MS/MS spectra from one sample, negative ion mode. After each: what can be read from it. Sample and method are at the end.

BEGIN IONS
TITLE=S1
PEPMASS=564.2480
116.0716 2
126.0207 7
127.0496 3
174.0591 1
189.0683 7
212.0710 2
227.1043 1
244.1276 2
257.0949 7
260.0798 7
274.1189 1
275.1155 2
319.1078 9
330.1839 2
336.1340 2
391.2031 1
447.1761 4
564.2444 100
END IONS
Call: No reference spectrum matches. No formula scored well. Fragments with one fitting formula: 126.0207 C5H4NO3-, 116.0716 C5H10NO2-. It comes off at 3.7 min.

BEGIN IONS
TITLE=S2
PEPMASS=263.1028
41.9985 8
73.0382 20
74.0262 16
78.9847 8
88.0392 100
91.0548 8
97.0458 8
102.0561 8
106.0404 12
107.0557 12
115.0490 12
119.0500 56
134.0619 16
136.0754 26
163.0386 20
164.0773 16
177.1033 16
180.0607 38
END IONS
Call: Ion C13H15N2O4-, likely [M-H]- of C13H16N2O4; structure open. Estimated probability 0.88. It comes off at 3.7 min.
Peak assignments: m/z 177.1033 C10H13N2O- (loss of C3H2O3); m/z 163.0386 C9H7O3-; m/z 136.0754 C8H10NO-; m/z 134.0619 C8H8NO-; m/z 119.0500 C8H7O-; m/z 102.0561 C4H8NO2-; m/z 91.0548 C7H7-; m/z 88.0392 C3H6NO2-; m/z 41.9985 CNO-

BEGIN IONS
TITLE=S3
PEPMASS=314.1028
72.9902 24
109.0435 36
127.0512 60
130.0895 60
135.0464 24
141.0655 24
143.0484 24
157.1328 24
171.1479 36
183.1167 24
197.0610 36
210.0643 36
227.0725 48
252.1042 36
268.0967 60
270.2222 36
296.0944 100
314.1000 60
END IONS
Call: Best ion formula, uncertain: C17H16NO5-. Much of the strong signal is not assigned to this ion. It comes off at 3.7 min.

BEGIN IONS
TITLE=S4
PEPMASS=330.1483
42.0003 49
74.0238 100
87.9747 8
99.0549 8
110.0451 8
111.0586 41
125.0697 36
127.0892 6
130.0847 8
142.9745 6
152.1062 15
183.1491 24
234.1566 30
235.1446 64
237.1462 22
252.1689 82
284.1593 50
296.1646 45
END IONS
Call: Ion C14H24N3O4S-, likely [M-H]- of C14H25N3O4S; structure open. Estimated probability 0.76. It comes off at 3.7 min.
Peak assignments: m/z 284.1593 C13H22N3O4- (loss of CH2S); m/z 235.1446 C13H19N2O2- (loss of CH5NO2S); m/z 183.1491 C10H19N2O-; m/z 110.0451 C2H8NO4-; m/z 99.0549 C4H7N2O-; m/z 74.0238 C2H4NO2-

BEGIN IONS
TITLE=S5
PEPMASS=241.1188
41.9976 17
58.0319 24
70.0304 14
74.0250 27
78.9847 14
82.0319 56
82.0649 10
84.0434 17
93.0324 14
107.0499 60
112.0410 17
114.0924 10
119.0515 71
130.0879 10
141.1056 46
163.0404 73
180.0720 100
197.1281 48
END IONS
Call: Ion C11H17N2O4-, likely [M-H]- of C11H18N2O4; structure open. Class: Carboxylic acids and derivatives. Estimated probability 0.94. It comes off at 3.7 min.
Peak assignments: m/z 197.1281 C10H17N2O2- (loss of CO2); m/z 163.0404 C9H7O3- (loss of C2H10N2O); m/z 130.0879 C6H12NO2-; m/z 119.0515 C8H7O-; m/z 114.0924 C6H12NO-; m/z 112.0410 C5H6NO2-; m/z 107.0499 C7H7O-; m/z 82.0649 C5H8N-; m/z 74.0250 C2H4NO2-; m/z 70.0304 C3H4NO-; m/z 41.9976 CNO-

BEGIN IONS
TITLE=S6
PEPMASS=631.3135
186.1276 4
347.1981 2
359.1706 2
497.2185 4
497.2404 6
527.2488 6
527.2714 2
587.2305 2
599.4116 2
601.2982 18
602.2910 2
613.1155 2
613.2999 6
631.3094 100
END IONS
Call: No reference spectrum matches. Formula candidates: C35H43N4O7- (83% of fragment height). Precursor loses H2O to 613.2999. It comes off at 3.7 min.

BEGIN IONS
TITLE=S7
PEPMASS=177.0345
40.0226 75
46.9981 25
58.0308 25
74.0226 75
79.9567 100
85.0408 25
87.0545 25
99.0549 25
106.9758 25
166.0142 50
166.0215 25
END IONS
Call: Ion formula C5H9N2O3S-; adduct and structure open. This scan alone may not settle the call. Much of the strong signal is not assigned to this ion. It comes off at 3.7 min.

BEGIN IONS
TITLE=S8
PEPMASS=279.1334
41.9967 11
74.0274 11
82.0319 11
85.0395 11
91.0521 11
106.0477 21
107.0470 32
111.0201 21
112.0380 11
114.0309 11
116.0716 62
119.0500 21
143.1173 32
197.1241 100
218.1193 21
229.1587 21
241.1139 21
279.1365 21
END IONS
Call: Ion formula C14H19N2O4-; adduct and structure open. This scan alone may not settle the call. Much of the strong signal is not assigned to this ion. It comes off at 3.7 min.

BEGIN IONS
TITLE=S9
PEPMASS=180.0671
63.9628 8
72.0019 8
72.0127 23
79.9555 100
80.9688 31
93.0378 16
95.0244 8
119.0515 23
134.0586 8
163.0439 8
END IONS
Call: Ion formula C9H10NO3-; adduct and structure open. Much of the strong signal is not assigned to this ion. It comes off at 3.7 min.

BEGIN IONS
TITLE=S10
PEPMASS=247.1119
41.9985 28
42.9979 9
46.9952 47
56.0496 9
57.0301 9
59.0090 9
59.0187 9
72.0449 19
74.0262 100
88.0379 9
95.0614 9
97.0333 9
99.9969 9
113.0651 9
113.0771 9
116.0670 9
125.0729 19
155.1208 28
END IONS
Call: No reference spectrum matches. No formula scored well. Fragments with one fitting formula: 125.0729 C6H9N2O-, 95.0614 C5H7N2-, 72.0449 C3H6NO-, 56.0496 C3H6N-. The spectrum may be mixed. It comes off at 3.8 min.

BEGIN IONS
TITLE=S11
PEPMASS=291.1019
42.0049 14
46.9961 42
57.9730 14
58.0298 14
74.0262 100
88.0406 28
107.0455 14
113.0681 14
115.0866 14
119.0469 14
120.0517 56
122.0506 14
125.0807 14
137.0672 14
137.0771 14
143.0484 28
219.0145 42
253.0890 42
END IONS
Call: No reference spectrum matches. No formula scored well. Fragments with one fitting formula: 115.0866 C5H11N2O-, 88.0406 C3H6NO2-, 58.0298 C2H4NO-. It comes off at 3.8 min.

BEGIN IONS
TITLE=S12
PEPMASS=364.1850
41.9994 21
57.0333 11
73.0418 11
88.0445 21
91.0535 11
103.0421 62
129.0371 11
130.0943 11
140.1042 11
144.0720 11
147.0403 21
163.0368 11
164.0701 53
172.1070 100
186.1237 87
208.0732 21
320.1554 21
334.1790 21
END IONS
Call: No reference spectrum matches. No formula scored well. Fragments with one fitting formula: 73.0418 C2H5N2O-, 57.0333 C3H5O-. It comes off at 3.8 min.

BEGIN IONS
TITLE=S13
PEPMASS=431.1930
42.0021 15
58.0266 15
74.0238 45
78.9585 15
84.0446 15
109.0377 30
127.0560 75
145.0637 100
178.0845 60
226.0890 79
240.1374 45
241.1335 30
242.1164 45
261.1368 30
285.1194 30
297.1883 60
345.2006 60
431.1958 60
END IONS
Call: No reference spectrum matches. No formula scored well. Fragments with one fitting formula: 127.0560 C10H7-, 74.0238 C2H4NO2-. It comes off at 3.8 min.

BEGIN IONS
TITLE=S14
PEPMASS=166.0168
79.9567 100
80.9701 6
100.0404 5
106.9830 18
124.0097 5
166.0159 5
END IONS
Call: Likely N-Acetyltaurine, CC(=O)NCCS(=O)(=O)O (C4H9NO4S, [M-H]-). Class: Organic sulfonic acids and derivatives. Estimated probability 0.71. It comes off at 3.8 min.
Ranked candidates for C4H9NO4S [M-H]-: N-Acetyltaurine, CC(=O)NCCS(=O)(=O)O 0.71; other 0.29
Peak assignments: m/z 166.0159 C4H8NO4S- (precursor); m/z 100.0404 C4H6NO2- (loss of H2O2S)

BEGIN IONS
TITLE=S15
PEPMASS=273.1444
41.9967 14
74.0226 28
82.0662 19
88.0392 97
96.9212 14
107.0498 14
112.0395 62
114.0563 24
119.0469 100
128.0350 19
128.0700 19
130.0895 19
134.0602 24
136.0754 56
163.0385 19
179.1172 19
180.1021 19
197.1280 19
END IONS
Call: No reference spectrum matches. Formula candidates: C12H21N2O5- (76% of fragment height). Fragments with one fitting formula: 114.0563 C5H8NO2-, 88.0392 C3H6NO2-, 82.0662 C5H8N-. It comes off at 3.8 min.

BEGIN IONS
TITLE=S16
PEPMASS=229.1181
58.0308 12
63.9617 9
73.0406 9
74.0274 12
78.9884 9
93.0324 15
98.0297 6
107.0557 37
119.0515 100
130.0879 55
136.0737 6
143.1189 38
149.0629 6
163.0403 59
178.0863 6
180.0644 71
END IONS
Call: Ion C10H17N2O4-, likely [M-H]- of C10H18N2O4; structure open. Class: Carboxylic acids and derivatives. This scan alone may not settle the call. Estimated probability 0.93. It comes off at 3.8 min.
Peak assignments: m/z 143.1189 C7H15N2O- (loss of C3H2O3); m/z 130.0879 C6H12NO2- (loss of C4H5NO2); m/z 119.0515 C8H7O-; m/z 73.0406 C2H5N2O-; m/z 58.0308 C2H4NO-

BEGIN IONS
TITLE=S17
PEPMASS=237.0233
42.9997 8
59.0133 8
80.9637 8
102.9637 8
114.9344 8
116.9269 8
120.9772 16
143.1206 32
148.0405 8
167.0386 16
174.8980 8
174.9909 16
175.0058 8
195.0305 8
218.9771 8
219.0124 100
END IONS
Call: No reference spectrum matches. No formula scored well. Precursor loses H2O to 219.0124. Fragments with one fitting formula: 59.0133 C2H3O2-. It comes off at 3.8 min.

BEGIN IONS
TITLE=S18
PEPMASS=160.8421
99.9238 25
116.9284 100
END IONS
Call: Likely inorganic or metal-containing ion. This scan alone may not settle the call. Estimated probability 0.78. It comes off at 3.8 min.

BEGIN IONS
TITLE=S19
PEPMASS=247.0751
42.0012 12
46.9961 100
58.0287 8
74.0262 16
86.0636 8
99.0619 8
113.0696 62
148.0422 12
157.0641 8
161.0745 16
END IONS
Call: Best ion formula, uncertain: C9H15N2O4S-. Estimated probability 0.51. It comes off at 3.8 min.
Ranked candidates for C9H16N2O4S [M-H]-: 2-[(2-acetamidoacetyl)amino]-4-methylsulfanylbutanoic acid, CSCCC(NC(=O)CNC(C)=O)C(=O)O 0.44; other 0.56
Peak assignments: m/z 161.0745 C6H13N2OS- (loss of C3H2O3); m/z 58.0287 C2H4NO-; m/z 46.9961 CH3S-

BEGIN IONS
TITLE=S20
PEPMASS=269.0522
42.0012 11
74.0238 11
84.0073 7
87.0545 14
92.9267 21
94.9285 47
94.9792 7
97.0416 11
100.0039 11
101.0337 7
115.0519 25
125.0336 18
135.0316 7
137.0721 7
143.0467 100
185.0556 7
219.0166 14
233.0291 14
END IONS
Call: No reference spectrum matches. No formula scored well. Fragments with one fitting formula: 100.0039 C3H2NO3-, 97.0416 C4H5N2O-, 74.0238 C2H4NO2-. It comes off at 3.8 min.

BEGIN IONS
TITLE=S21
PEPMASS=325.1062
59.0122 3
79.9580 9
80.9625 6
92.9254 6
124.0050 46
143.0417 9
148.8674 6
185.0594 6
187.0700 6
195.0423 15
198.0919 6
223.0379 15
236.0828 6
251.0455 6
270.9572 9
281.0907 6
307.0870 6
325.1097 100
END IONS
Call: Likely CC(C)(CO)C(O)C(=O)NCCC(=O)NCCS(=O)(=O)O (C11H22N2O7S, [M-H]-). Class: Carboxylic acids and derivatives. This scan alone may not settle the call. Estimated probability 0.70. It comes off at 3.8 min.
Ranked candidates for C11H22N2O7S [M-H]-: CC(C)(CO)C(O)C(=O)NCCC(=O)NCCS(=O)(=O)O 0.70; other 0.30
Peak assignments: m/z 325.1097 C11H21N2O7S- (precursor); m/z 223.0379 C6H11N2O5S- from *C(=O)NCCC(=O)NCCS(=O)(=O)O; m/z 195.0423 C8H7N2O4-; m/z 185.0594 C4H13N2O4S-

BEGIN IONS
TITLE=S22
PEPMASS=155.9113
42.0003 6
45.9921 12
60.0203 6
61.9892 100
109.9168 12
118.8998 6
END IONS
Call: Likely inorganic or metal-containing ion. This scan alone may not settle the call. Estimated probability 0.69. It comes off at 3.8 min.

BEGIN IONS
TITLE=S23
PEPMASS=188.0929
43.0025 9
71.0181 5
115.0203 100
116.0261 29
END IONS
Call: Best ion formula, uncertain: C8H14NO4-. This scan alone may not settle the call. Much of the strong signal is not assigned to this ion. It comes off at 3.8 min.

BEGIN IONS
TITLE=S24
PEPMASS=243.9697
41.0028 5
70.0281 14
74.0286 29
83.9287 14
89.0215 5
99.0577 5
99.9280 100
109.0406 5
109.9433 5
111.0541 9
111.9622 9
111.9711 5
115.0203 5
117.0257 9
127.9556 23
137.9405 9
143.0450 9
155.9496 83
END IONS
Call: Likely inorganic or metal-containing ion. Estimated probability 0.80. It comes off at 3.8 min.

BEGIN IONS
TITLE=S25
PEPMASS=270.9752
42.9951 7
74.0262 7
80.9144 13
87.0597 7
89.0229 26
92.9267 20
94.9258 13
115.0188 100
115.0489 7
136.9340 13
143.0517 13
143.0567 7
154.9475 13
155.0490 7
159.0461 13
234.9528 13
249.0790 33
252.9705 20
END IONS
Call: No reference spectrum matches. No formula scored well. Precursor loses 2 H2O to 234.9528. It comes off at 3.8 min.

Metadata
Organism: Homo sapiens
Instrument: ABI Sciex 6600 TripleTOF
Strain: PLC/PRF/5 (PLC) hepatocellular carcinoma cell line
Genotype: wild type
Material: Cultured cells
Sample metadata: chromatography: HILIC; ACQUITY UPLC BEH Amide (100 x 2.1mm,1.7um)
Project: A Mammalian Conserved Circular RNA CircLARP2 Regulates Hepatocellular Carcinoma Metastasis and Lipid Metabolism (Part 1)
